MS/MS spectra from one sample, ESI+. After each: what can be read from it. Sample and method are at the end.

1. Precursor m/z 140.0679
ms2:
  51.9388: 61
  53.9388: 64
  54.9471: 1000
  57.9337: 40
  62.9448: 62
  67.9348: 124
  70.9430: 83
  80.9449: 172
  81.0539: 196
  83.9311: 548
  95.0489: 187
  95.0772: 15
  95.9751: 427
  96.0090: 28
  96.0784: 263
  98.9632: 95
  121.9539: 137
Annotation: Mass differences fit CO2 to 96.0784.

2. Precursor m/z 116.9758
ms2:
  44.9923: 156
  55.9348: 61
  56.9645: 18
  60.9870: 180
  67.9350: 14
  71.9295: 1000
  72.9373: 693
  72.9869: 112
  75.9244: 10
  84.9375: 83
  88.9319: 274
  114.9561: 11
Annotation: Reads as inorganic or metal-containing ion. (p = 0.80).

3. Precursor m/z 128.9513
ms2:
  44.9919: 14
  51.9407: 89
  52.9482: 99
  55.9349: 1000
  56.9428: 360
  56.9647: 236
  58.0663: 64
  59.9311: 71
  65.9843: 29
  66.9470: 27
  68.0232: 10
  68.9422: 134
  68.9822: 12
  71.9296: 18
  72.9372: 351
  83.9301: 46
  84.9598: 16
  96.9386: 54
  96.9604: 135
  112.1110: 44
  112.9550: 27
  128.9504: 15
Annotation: Reads as inorganic or metal-containing ion. (p = 0.80).

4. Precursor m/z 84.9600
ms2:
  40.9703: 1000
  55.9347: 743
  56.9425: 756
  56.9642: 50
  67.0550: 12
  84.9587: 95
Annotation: Reads as inorganic or metal-containing ion. (p = 0.80).

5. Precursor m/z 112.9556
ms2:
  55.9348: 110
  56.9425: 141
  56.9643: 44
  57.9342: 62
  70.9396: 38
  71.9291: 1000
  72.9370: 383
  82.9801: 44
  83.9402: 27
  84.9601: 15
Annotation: Reads as inorganic or metal-containing ion. (p = 0.80).

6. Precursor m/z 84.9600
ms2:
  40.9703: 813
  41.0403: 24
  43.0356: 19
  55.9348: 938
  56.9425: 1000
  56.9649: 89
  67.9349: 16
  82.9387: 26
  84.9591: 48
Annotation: Reads as inorganic or metal-containing ion. (p = 0.80).

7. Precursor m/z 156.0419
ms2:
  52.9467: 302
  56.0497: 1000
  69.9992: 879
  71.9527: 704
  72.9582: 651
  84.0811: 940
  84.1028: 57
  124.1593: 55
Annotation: By mass alone: 56.0497 C3H6N+.

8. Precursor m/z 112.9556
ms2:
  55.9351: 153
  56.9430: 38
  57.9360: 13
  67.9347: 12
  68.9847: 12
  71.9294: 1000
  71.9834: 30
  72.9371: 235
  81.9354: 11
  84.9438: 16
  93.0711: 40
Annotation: Reads as inorganic or metal-containing ion. (p = 0.80).

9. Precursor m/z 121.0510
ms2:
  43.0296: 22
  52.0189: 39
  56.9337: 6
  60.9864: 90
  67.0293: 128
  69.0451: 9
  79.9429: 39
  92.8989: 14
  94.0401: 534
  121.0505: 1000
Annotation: Likely Purine, c1ncc2nc[nH]c2n1 (C5H4N4, [M+H]+). Class: Diazines. (p = 0.80).
Annotated peaks: 52.0189 C3H2N+; 67.0293 C3H3N2+; 94.0401 C4H4N3+; 121.0505 C5H5N4+ precursor
Structure candidates for C5H4N4 [M+H]+, most likely first: Purine, c1ncc2nc[nH]c2n1 (80%); 4-aminopyrimidine-5-carbonitrile, N#Cc1cncnc1N (4%); 1H-pyrrolo[2,3-d]imidazol-5-imine, N=C1C=c2[nH]cnc2=N1 (3%); not listed (13%)

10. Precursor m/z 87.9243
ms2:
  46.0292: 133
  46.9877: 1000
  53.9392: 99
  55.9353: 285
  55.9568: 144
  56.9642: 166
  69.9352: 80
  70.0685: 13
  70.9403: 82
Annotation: Reads as inorganic or metal-containing ion. (p = 0.80).

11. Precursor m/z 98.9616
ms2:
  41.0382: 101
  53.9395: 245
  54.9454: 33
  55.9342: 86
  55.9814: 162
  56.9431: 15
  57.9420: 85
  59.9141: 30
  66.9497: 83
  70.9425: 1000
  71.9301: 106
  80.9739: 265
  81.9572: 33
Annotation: Reads as inorganic or metal-containing ion. (p = 0.80).

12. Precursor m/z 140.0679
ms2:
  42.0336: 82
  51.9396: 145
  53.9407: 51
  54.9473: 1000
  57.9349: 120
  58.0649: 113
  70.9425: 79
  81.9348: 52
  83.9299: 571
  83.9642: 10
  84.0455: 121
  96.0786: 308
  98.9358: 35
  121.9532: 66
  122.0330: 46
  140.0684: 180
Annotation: Mass differences fit CO2 to 96.0786. By mass alone: 58.0649 C3H8N+, 42.0336 C2H4N+.

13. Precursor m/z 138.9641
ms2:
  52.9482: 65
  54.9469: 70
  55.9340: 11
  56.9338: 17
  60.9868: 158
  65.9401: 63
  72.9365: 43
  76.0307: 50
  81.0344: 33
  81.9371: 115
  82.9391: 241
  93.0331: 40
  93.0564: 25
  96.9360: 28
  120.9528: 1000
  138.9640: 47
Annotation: Reads as inorganic or metal-containing ion. (p = 0.80).

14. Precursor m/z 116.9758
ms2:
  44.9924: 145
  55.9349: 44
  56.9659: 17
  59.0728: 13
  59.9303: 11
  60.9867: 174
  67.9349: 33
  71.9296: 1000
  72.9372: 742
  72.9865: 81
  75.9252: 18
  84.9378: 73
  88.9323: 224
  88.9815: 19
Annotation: Reads as inorganic or metal-containing ion. (p = 0.80).

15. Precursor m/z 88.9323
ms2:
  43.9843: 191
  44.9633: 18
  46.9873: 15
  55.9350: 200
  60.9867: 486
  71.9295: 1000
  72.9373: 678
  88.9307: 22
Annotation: Reads as inorganic or metal-containing ion. (p = 0.80).

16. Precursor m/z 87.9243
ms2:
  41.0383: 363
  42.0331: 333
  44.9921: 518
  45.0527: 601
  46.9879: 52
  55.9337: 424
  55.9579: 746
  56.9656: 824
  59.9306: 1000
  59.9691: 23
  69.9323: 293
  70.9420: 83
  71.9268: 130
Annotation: Reads as inorganic or metal-containing ion. (p = 0.80).

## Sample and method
Organism: Homo sapiens
Acquired on: 6545 Q-TOF LC/MS
Study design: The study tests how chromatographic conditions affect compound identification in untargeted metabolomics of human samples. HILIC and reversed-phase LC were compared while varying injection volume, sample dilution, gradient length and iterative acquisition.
Dose: 40 uL injection
Project: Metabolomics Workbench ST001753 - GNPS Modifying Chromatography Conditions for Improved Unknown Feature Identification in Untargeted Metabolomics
